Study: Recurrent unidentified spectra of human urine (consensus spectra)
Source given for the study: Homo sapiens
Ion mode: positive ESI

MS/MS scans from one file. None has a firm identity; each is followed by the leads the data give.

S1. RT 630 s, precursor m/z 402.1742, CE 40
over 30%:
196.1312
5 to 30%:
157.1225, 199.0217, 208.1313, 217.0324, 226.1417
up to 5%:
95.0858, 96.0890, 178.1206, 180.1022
Best ion formula, uncertain: C16H29NNaO9+. This scan alone may not settle the call. Confidence 0.81.
Assigned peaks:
- 157.1225 C9H17O2+
- 196.1312 C9H19NNaO2+
- 199.0217 C6H8NaO6+
- 208.1313 C10H19NNaO2+
- 217.0324 C6H10NaO7+
- 226.1417 C10H21NNaO3+

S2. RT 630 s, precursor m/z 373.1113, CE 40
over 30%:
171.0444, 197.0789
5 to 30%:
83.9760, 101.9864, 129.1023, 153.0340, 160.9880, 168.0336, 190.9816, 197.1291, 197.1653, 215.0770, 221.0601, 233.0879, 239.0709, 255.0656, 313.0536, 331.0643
C14H22NaO10+; most likely C14H22O10 as [M+Na]+. No structure assigned. This scan alone may not settle the call. Confidence 0.91.
Assigned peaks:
- 171.0444 C11H7O2+
- 190.9816 C5H3O8+
- 197.0789 C8H14NaO4+
- 215.0770 C6H15O8+
- 313.0536 C11H14NaO9+ (loss of C3H8O)
- 331.0643 C11H16NaO10+ (loss of C3H6)

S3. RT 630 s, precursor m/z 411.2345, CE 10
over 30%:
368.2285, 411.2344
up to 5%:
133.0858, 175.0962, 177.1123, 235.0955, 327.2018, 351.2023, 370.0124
Mass differences fit HNCO to 368.2285. Formula candidates: C17H35N2O9+, score 0.70. Assuming C17H35N2O9+: fragment formulas: 368.2285 C16H34NO8+, 351.2023 C16H31O8+, 327.2018 C14H31O8+. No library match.

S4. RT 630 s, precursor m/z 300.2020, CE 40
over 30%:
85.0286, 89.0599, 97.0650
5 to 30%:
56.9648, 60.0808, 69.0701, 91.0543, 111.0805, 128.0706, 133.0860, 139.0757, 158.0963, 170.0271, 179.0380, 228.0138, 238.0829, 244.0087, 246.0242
[M+NH4]+ of C12H26O7; best candidate, uncertain: Hexaethylene glycol, OCCOCCOCCOCCOCCOCCO. This scan alone may not settle the call. Confidence 0.52.
Chance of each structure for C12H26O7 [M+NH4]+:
- Hexaethylene glycol, OCCOCCOCCOCCOCCOCCO: 0.52
- none of these: 0.48
Assigned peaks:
- 69.0701 C5H9+
- 85.0286 C4H5O2+
- 89.0599 C4H9O2+
- 91.0543 C7H7+
- 97.0650 C6H9O+
- 111.0805 C7H11O+
- 133.0860 C6H13O3+
- 139.0757 C8H11O2+
- 158.0963 C11H12N+

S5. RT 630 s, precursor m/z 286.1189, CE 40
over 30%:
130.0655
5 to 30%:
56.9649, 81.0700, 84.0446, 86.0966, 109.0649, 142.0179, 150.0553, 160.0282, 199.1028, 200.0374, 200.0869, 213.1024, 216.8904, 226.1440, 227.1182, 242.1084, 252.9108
Best ion formula, uncertain: C15H16N3O3+. Confidence 0.63.
Chance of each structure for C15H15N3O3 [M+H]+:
- N-(2,6-dioxopiperidin-3-yl)-2-(1H-indol-3-yl)acetamide, O=C1CCC(NC(=O)Cc2c[nH]c3ccccc23)C(=O)N1: 0.29
- O=C(Cc1c[nH]c2ccccc12)NC(=O)C1CCC(=O)N1 (in silico): 0.03
- none of these: 0.68
Assigned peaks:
- 81.0700 C6H9+
- 84.0446 C4H6NO+
- 109.0649 C7H9O+
- 130.0655 C9H8N+
- 150.0553 C8H8NO2+
- 213.1024 C13H13N2O+ (loss of C2H3NO2)
- 227.1182 C14H15N2O+ (loss of CHNO2)

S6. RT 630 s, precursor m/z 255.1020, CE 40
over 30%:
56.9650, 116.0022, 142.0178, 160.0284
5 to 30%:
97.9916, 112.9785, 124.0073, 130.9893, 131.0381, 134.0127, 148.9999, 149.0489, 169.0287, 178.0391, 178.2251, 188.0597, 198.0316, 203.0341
Formula: undetermined. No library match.

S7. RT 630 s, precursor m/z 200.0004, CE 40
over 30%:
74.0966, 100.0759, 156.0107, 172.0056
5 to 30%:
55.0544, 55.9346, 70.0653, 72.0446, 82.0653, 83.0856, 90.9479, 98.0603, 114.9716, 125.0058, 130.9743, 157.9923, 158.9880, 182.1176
Mass differences fit CO to 172.0056, CO2 to 156.0107. Formula: undetermined. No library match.

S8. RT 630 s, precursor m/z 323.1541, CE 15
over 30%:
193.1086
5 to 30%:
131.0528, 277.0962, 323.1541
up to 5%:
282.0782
Formula candidates: C15H23N4O2S+, score 0.56. If right, neutral C15H22N4O2S, [M+H]+. Assuming C15H23N4O2S+: fragment formulas: 193.1086 C9H13N4O+, 131.0528 C6H11OS+. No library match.
